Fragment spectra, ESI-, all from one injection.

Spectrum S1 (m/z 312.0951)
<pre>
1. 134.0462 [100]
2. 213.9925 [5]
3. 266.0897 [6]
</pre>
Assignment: Best ion formula, uncertain: C11H14N5O6-. Estimated probability 0.59. Eluted at 4.8 min. Collision energy 30.

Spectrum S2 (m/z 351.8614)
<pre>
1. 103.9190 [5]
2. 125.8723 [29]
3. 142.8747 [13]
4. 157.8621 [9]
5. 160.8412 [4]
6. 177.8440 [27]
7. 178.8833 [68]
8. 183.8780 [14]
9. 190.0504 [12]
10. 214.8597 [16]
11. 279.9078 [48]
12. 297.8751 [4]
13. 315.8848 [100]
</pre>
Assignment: Reads as inorganic or metal-containing ion. Estimated probability 0.80. Eluted at 4.8 min. Collision energy 30.

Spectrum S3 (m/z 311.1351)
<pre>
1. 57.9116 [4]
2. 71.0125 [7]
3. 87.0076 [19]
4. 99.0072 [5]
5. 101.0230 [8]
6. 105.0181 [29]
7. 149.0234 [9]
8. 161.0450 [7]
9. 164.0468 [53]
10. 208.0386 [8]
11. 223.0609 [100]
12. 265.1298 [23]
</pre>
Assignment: Fragments: 223.0609 C11H11O5-, 149.0234 C8H5O3-, 105.0181 C3H5O4-, 101.0230 C4H5O3-, 87.0076 C3H3O3-, 71.0125 C3H3O2-. Best ion formula, uncertain: C12H23O9-. Estimated probability 0.75. Eluted at 4.9 min. Collision energy 30.

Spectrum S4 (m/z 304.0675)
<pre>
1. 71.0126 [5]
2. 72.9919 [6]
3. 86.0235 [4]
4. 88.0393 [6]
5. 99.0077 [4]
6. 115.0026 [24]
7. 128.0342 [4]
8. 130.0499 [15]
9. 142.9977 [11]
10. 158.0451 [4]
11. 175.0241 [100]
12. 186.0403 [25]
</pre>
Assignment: Neutral losses: C5H7NO3 to 175.0241. Fragment formulas: 186.0403 C7H8NO5-, 175.0241 C6H7O6-, 130.0499 C5H8NO3-, 115.0026 C4H3O4-. Likely formula C11H15NO9 ([M-H]-, ion C11H14NO9-). Estimated probability 0.77. Eluted at 4.7 min. Collision energy 30.

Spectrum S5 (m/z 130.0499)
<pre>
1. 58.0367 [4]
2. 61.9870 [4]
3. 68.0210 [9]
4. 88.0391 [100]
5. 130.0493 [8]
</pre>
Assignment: Neutral losses: C2H2O to 88.0391. Likely N-acetylalanine, CC(=O)NC(C)C(=O)O (C5H9NO3, [M-H]-). Class: Carboxylic acids and derivatives. Estimated probability 0.78. Eluted at 4.7 min. Collision energy 30.
Possible structures for C5H9NO3 [M-H]- (probability): N-acetylalanine, CC(=O)NC(C)C(=O)O 0.78 | not listed 0.22

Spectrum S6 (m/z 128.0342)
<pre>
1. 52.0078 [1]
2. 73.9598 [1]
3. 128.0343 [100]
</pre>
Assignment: Ion formula C5H6NO3-; adduct and structure open. A better scan would help confirm this. Eluted at 4.9 min. Collision energy 30.

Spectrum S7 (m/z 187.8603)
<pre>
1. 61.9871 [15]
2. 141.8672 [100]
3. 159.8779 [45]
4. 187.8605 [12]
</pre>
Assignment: Reads as inorganic or metal-containing ion. Estimated probability 0.80. Eluted at 4.8 min. Collision energy 30.

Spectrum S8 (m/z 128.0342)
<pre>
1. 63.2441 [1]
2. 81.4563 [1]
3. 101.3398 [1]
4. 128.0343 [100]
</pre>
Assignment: Best ion formula, uncertain: C5H6NO3-. A better scan would help confirm this. Eluted at 4.7 min. Collision energy 30.

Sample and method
Organism: Arabidopsis thaliana
Mass spectrometer: Thermo Q Exactive HF hybrid Orbitrap
Material: plant tissue
Method: HILIC amide, negative mode
Project: Arabidopsis Nit1 knockout metabolomics
